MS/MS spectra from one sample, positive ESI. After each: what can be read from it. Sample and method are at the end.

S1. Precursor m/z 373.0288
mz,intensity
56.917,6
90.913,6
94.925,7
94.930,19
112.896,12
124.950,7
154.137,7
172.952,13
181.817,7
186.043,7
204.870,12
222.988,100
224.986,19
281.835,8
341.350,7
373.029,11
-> Reads as inorganic or metal-containing ion. Retention 3.2 min.

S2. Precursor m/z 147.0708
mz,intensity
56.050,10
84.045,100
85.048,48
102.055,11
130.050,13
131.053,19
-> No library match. No formula scored well. Low-mass fragments fit 56.050 C3H6N+. Retention 3.2 min.

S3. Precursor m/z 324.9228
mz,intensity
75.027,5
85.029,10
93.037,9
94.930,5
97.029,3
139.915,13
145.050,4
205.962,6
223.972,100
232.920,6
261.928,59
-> Reads as inorganic or metal-containing ion. Retention 3.3 min.

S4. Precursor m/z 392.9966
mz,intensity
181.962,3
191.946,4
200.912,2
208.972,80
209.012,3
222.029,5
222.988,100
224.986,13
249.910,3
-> Reads as inorganic or metal-containing ion. Retention 3.2 min.

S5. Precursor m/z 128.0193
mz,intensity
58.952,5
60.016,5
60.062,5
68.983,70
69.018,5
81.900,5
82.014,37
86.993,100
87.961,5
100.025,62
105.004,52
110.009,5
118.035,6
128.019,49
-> Probably not a sample metabolite as such: magnesium adduct ion, MgC3H6NO3+. Retention 3.1 min.

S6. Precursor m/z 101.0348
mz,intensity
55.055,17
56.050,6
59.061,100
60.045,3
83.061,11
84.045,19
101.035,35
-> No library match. No formula scored well. Retention 3.3 min.

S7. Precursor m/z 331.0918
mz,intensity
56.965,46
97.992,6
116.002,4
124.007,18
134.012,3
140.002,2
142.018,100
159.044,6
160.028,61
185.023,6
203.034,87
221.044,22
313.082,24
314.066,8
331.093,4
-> Probably not a sample metabolite as such: calcium adduct ion, CaC10H19N4O6+. Retention 3.2 min.

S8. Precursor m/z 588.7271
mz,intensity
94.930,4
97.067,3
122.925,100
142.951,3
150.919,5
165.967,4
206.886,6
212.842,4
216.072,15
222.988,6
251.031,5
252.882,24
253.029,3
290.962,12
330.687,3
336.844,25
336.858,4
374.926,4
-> Reads as inorganic or metal-containing ion. Retention 3.1 min.

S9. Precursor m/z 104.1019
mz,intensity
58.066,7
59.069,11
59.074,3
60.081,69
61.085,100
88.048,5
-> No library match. No formula scored well. Retention 3.2 min.

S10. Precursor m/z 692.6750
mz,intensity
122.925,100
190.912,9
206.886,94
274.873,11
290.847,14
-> Reads as inorganic or metal-containing ion. Retention 3.1 min.

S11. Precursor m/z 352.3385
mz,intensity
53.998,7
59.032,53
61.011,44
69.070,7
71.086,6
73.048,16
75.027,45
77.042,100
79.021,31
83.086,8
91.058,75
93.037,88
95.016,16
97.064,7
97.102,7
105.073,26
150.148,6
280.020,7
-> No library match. No formula scored well. Low-mass fragments fit 97.102 C7H13+, 83.086 C6H11+, 71.086 C5H11+, 69.070 C5H9+. Retention 3.3 min.

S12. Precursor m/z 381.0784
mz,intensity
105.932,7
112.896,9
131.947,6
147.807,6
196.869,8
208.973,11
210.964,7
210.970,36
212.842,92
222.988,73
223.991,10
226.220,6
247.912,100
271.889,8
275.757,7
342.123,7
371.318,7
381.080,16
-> Reads as inorganic or metal-containing ion. Retention 3.2 min.

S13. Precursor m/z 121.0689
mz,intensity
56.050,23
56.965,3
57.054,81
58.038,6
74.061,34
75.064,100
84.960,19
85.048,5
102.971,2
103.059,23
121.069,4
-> The ion is C4H10NO3+. What was isolated is the M+1 isotope of that ion. Retention 3.2 min.

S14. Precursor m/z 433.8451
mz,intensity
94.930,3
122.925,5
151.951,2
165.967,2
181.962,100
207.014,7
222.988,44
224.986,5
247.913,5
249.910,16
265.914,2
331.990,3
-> Reads as inorganic or metal-containing ion. Retention 3.2 min.

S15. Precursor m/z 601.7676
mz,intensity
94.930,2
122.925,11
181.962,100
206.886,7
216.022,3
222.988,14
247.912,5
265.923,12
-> Reads as inorganic or metal-containing ion. Retention 3.2 min.

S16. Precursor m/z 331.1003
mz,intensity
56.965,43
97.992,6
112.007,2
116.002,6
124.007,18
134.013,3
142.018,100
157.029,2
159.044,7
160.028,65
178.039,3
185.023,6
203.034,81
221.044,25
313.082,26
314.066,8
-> Tentative composition C10H20KN4O6+. Another ion of the same compound would help confirm this. Retention 3.2 min.
Annotated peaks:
- 221.044 C7H10KN4O2+
- 203.034 C7H8KN4O+
- 185.023 C7H6KN4+
- 160.028 C6H7KN3+

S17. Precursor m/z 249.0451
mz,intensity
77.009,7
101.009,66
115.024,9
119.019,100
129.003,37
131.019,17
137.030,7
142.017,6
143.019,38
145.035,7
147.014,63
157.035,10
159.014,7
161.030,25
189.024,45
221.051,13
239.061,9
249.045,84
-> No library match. No formula scored well. Neutral losses: CO to 221.051, C2H4O2 to 189.024. Retention 3.2 min.

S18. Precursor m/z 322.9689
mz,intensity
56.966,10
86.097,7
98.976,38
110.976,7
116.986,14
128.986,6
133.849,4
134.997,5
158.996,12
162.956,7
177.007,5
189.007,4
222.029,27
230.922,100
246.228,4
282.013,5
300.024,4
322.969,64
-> Reads as inorganic or metal-containing ion. A better scan would help confirm this. Retention 3.3 min.

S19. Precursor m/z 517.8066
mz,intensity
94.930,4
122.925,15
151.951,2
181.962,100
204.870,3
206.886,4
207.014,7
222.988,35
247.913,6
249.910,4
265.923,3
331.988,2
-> Reads as inorganic or metal-containing ion. Retention 3.2 min.

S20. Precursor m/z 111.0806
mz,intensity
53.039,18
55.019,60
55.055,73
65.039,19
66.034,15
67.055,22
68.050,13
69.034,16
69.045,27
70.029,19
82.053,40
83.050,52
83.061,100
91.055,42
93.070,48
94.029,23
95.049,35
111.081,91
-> Likely formula C7H10O ([M+H]+, ion C7H11O+). Retention 3.3 min.
Annotated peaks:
- 111.081 C7H11O+ precursor
- 95.049 C6H7O+ loss of CH4
- 93.070 C7H9+ loss of H2O
- 83.050 C5H7O+ loss of C2H4
- 69.034 C4H5O+ loss of C3H6
- 67.055 C5H7+ loss of C2H4O
- 65.039 C5H5+ loss of C2H6O
- 55.055 C4H7+ loss of C3H4O
- 55.019 C3H3O+ loss of C4H8
- 53.039 C4H5+ loss of C3H6O

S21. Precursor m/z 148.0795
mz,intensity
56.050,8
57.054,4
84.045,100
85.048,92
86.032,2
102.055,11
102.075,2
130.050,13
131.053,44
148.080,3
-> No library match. No formula scored well. Neutral losses: NH3 to 131.053. Low-mass fragments fit 56.050 C3H6N+. Retention 3.2 min.

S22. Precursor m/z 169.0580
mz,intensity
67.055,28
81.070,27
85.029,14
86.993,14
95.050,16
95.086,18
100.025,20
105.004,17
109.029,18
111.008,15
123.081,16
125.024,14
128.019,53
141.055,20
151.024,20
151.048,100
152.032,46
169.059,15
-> [M+Na]+ of C5H10N2O3; a weak lead is Glutamine, NC(=O)CCC(N)C(=O)O or something close to it. Retention 3.3 min.
Annotated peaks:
- 169.059 C5H10N2NaO3+ precursor
- 152.032 C5H7NNaO3+ loss of NH3
- 151.048 C5H8N2NaO2+ loss of H2O
- 85.029 C4H5O2+ loss of CH5N2NaO
- 67.055 C5H7+
Structure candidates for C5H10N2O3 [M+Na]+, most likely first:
- Glutamine, NC(=O)CCC(N)C(=O)O (0.22)
- Isoglutamine, NC(=O)C(N)CCC(=O)O (0.04)
- other (0.74)

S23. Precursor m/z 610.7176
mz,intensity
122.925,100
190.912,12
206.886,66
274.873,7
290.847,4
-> Reads as inorganic or metal-containing ion. Retention 3.1 min.

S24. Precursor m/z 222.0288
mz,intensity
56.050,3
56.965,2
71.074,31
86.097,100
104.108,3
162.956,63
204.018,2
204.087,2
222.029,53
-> [M+K]+ of C5H14NO4P; a weak lead is Phosphocholine, C[N+](C)(C)CCOP(=O)([O-])O or something close to it. Retention 3.2 min.
Annotated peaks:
- 222.029 C5H14KNO4P+ precursor
- 162.956 C2H5KO4P+ loss of C3H9N
- 86.097 C5H12N+
Structure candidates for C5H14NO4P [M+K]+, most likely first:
- Phosphocholine, C[N+](C)(C)CCOP(=O)([O-])O (0.46)
- other (0.54)

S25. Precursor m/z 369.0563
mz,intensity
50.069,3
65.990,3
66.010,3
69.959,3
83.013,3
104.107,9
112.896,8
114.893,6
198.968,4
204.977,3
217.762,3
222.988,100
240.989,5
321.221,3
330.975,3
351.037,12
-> Reads as inorganic or metal-containing ion. Retention 3.2 min.

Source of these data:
Organism: Arabidopsis thaliana
Mass spectrometer: Q Exactive
Sample: material: leaves; genotype: wild type (Col); time: 3 h after wounding; setting: far-red enriched light; method: C18 reverse phase, positive ESI, Q Exactive; treatment: wounding; extract: methanol-water (1:1)
Study: Athaliana WT mutant 0-6h positive mode
Repository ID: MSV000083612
